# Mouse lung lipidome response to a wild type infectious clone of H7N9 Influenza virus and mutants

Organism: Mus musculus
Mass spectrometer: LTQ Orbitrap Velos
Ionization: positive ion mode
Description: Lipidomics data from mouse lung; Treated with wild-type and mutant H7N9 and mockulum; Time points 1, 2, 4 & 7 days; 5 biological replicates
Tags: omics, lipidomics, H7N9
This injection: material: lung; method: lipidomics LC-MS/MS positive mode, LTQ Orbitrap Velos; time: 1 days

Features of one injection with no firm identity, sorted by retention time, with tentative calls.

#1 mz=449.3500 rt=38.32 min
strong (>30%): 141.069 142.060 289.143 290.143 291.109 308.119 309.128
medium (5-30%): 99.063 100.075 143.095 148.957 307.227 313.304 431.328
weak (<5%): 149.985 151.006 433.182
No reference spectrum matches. No confident formula. Small ions: 142.060 C5H8N3O2+, 141.069 C11H9+.

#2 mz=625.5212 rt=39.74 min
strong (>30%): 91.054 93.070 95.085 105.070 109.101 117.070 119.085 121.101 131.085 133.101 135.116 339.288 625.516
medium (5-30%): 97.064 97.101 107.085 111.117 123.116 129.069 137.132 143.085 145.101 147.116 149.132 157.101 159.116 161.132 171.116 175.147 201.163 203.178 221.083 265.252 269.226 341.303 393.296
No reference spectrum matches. No confident formula. Small ions: 119.085 C9H11+, 109.101 C8H13+, 105.070 C8H9+, 95.085 C7H11+, 91.054 C7H7+. Often a marker: 91.054 (benzyl or tropylium); isomers are possible.

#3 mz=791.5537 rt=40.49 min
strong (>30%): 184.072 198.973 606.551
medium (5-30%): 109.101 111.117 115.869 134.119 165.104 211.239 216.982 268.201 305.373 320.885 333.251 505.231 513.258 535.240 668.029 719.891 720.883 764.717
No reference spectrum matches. No confident formula. Small ions: 111.117 C8H15+, 109.101 C8H13+.

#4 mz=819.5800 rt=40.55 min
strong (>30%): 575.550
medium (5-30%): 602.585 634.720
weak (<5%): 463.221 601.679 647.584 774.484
Likely the lipid PS 37:2 (C43H80NO10P, [M+NH4]+). A better scan would help confirm this.

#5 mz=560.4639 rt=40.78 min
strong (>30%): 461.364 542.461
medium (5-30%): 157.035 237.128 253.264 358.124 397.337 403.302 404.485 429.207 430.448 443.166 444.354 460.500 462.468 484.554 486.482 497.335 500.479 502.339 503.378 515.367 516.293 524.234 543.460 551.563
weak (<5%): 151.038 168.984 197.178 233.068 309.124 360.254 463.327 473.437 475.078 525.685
Fragment formulas: 462.468 C31H60NO+, 360.254 C22H34NO3+, 151.038 C8H7O3+. Best ion formula, uncertain: C35H62NO4+.

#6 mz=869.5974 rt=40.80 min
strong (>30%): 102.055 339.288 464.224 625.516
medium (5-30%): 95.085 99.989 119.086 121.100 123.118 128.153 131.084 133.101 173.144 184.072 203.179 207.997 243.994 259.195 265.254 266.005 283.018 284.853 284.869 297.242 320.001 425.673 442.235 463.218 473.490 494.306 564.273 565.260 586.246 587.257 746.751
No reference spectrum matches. No confident formula. Small ions: 133.101 C10H13+, 131.084 C10H11+, 119.086 C9H11+, 102.055 C4H8NO2+, 95.085 C7H11+.

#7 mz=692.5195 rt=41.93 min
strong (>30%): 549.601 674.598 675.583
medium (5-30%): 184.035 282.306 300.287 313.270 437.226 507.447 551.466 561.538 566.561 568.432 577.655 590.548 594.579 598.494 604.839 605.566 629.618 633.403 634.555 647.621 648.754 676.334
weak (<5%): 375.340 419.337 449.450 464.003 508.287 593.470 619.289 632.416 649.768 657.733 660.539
Fragment formulas: 561.538 C34H74O3P+, 551.466 C34H63O5+, 184.035 C4H11NO5P+. Best ion formula, uncertain: C37H75NO8P+. Some main peaks are unassigned, so the spectrum may be mixed.

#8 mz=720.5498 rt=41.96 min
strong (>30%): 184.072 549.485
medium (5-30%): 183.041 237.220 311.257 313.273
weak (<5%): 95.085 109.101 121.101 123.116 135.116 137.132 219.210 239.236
Main product ions: 549.485 C35H65O4+, 184.072 C5H15NO4P+, 183.041 C5H12O5P+. Best ion formula, uncertain: C39H79NO8P+. Likely class: Glycerophospholipids.
